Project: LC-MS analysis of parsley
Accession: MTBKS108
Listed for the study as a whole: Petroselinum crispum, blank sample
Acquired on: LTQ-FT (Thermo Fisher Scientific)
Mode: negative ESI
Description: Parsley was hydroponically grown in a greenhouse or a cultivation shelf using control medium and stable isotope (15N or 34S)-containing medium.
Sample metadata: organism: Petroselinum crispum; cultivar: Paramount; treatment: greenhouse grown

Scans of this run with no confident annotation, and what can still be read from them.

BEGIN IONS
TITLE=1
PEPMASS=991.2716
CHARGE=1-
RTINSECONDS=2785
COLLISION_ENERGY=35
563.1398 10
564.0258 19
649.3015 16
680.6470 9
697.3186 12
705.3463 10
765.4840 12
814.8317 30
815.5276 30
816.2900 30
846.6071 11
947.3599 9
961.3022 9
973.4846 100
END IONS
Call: Tentative composition C45H51O25-. Some main peaks are unassigned, so the spectrum may be mixed.

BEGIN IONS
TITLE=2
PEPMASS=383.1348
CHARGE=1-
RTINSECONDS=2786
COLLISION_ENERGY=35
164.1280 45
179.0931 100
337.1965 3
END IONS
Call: Tentative composition C18H23O9-. A better scan would help confirm this. Confidence 0.79.
Assigned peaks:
- 179.0931: C7H15O5-

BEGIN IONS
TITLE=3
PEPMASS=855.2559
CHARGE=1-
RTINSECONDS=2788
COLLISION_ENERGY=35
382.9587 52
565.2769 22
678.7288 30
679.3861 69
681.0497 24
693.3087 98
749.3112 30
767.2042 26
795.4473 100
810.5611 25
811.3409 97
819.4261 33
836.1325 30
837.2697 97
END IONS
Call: Tentative composition C38H47O22-. Some main peaks are unassigned, so the spectrum may be mixed.

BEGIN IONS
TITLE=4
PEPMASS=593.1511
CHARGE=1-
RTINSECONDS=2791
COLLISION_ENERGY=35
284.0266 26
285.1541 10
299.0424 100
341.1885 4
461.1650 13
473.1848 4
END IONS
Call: Tentative composition C27H29O15-. A better scan would help confirm this.

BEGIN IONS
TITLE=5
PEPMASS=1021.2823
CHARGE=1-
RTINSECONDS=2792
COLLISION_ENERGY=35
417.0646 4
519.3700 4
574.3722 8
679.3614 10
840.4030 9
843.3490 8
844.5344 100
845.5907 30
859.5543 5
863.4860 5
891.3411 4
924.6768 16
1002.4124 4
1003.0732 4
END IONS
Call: Tentative composition C46H53O26-. A better scan would help confirm this. Some main peaks are unassigned, so the spectrum may be mixed.

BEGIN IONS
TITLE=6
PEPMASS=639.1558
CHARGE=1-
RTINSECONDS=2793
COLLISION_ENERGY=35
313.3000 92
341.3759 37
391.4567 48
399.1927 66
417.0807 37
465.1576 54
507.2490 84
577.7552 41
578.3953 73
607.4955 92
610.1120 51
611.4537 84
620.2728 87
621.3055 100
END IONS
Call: Tentative composition C28H31O17-. Some main peaks are unassigned, so the spectrum may be mixed.

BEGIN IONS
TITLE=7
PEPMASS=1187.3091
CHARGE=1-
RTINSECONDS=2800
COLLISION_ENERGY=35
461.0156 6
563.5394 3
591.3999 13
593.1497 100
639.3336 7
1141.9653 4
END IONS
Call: Tentative composition C54H59O30-. Some main peaks are unassigned, so the spectrum may be mixed.

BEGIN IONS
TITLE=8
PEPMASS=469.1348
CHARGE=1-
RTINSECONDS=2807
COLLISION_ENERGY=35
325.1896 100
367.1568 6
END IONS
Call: Tentative composition C21H25O12-. A better scan would help confirm this. Some main peaks are unassigned, so the spectrum may be mixed.
